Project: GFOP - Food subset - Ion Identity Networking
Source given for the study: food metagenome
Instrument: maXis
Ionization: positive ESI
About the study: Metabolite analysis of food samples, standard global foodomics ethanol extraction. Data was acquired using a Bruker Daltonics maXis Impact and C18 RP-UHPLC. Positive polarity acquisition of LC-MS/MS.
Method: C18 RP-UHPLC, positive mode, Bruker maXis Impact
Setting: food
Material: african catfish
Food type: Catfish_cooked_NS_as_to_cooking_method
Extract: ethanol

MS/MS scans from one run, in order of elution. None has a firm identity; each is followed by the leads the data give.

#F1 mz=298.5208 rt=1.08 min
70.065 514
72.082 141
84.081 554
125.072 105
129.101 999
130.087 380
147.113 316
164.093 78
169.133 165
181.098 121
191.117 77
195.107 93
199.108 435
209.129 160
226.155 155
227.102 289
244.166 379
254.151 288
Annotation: By mass alone: 84.081 C5H10N+, 70.065 C4H8N+. Commonly read as 84.081 (lysine or pipecolate immonium), 70.065 (proline immonium), though other structures fit.

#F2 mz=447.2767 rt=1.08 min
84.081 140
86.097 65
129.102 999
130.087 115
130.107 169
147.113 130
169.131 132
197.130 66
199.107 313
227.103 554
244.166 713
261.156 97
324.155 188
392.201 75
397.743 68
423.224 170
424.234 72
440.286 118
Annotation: By mass alone: 130.087 C6H12NO2+, 84.081 C5H10N+.

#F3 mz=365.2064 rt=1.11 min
84.080 503 C5H10N+
102.055 95 C4H8NO2+
129.102 999
130.086 203 C6H12NO2+
130.104 89
147.112 99 C6H15N2O2+
153.102 152 C8H13N2O+
167.081 249 C8H11N2O2+
175.116 175
183.114 102
183.149 133 C10H19N2O+
195.078 108
201.123 136 C9H17N2O3+
211.141 105
238.152 91
269.197 187
275.202 145
280.163 116
Annotation: Ion formula probably C19H29N2O5+. (p = 0.69)

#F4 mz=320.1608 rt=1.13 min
70.066 489 C4H8N+
71.068 40
84.079 41
120.081 999
121.084 81
129.101 50
130.086 32
136.075 95 C8H10NO+
217.133 395 C13H17N2O+
218.137 42
223.107 190 C11H15N2O3+ (loss of C5H7NO)
224.109 41
Annotation: Likely Pro-Phe-Gly, O=C(O)CNC(=O)C(Cc1ccccc1)NC(=O)C1CCCN1 or a close isomer (C16H21N3O4, [M+H]+). Class: Polypeptides. (p = 0.73).
Possible structures for C16H21N3O4 [M+H]+ (probability): Pro-Phe-Gly, O=C(O)CNC(=O)C(Cc1ccccc1)NC(=O)C1CCCN1: 0.73; something else: 0.27

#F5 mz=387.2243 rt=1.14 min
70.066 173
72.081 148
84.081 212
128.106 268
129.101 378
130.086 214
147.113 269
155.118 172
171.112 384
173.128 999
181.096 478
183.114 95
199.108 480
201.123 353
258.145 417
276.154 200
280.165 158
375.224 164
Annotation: By mass alone: 130.086 C6H12NO2+, 84.081 C5H10N+, 72.081 C4H10N+, 70.066 C4H8N+. Commonly read as 84.081 (lysine or pipecolate immonium), 70.066 (proline immonium), though other structures fit.

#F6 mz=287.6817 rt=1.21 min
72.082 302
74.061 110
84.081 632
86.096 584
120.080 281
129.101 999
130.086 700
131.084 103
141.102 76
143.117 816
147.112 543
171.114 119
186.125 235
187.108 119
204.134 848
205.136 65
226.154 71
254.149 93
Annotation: By mass alone: 86.096 C5H12N+, 84.081 C5H10N+. Commonly read as 86.096 (leucine or isoleucine immonium), 84.081 (lysine or pipecolate immonium), though other structures fit.

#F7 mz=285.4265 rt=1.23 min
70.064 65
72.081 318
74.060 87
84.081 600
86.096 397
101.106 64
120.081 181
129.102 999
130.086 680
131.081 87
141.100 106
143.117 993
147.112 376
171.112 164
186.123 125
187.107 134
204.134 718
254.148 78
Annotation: By mass alone: 84.081 C5H10N+, 74.060 C3H8NO+, 72.081 C4H10N+, 70.064 C4H8N+. Commonly read as 84.081 (lysine or pipecolate immonium), though other structures fit.

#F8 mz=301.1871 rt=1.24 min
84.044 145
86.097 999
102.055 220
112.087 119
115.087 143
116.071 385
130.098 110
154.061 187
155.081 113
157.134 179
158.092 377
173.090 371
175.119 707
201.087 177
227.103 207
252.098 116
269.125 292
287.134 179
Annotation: By mass alone: 173.090 C7H13N2O3+, 102.055 C4H8NO2+, 86.097 C5H12N+, 84.044 C4H6NO+. Commonly read as 86.097 (leucine or isoleucine immonium), though other structures fit.

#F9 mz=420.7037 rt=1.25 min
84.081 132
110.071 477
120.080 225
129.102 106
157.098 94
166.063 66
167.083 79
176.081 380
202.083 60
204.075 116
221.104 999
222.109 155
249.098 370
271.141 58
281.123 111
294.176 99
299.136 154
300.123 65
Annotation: By mass alone: 84.081 C5H10N+.

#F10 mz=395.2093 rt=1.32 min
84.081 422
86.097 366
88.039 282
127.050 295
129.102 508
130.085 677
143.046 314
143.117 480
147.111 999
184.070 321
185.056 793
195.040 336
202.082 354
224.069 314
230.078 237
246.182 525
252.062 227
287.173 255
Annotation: By mass alone: 147.111 C6H15N2O2+, 143.117 C7H15N2O+, 88.039 C3H6NO2+, 86.097 C5H12N+, 84.081 C5H10N+. Commonly read as 84.081 (lysine or pipecolate immonium), though other structures fit.

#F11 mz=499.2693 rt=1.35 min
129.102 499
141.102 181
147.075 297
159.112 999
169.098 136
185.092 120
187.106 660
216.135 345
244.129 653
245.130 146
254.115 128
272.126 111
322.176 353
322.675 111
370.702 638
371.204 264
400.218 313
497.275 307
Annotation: By mass alone: 147.075 C5H11N2O3+.

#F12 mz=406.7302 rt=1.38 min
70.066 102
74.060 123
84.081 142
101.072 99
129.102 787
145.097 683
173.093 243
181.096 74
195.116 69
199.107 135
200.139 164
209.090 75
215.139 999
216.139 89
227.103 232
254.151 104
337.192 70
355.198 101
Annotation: By mass alone: 84.081 C5H10N+, 74.060 C3H8NO+.

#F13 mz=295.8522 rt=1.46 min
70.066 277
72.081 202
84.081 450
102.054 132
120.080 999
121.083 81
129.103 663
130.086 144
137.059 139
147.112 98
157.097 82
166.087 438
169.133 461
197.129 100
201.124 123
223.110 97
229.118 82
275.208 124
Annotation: By mass alone: 84.081 C5H10N+, 72.081 C4H10N+. Commonly read as 84.081 (lysine or pipecolate immonium), though other structures fit.

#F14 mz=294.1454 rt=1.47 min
70.066 86
72.081 159
84.080 317 C5H10N+
102.055 90 C4H8NO2+
103.056 90
120.080 999
129.103 725
130.087 94 C6H12NO2+
147.111 83 C6H15N2O2+
157.097 133
159.112 65 C7H15N2O2+
166.085 379 C9H12NO2+
169.133 332 C9H17N2O+
197.126 104
201.126 151 C12H15N3+•
223.104 70
229.117 157 C10H17N2O4+ (loss of C4H3N)
275.210 169
Annotation: Tentatively Phe-Gln, NC(=O)CCC(NC(=O)C(N)Cc1ccccc1)C(=O)O or a related isomer (C14H19N3O4, [M+H]+). This spectrum alone may not be enough to confirm it. (p = 0.54).
Possible structures for C14H19N3O4 [M+H]+ (probability): Phe-Gln, NC(=O)CCC(NC(=O)C(N)Cc1ccccc1)C(=O)O: 0.39; something else: 0.61

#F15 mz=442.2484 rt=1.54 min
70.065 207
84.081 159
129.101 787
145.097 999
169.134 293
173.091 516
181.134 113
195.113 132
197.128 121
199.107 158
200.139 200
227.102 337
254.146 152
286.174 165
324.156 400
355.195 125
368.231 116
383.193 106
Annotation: By mass alone: 173.091 C7H13N2O3+, 169.134 C9H17N2O+, 70.065 C4H8N+. Commonly read as 70.065 (proline immonium), though other structures fit.
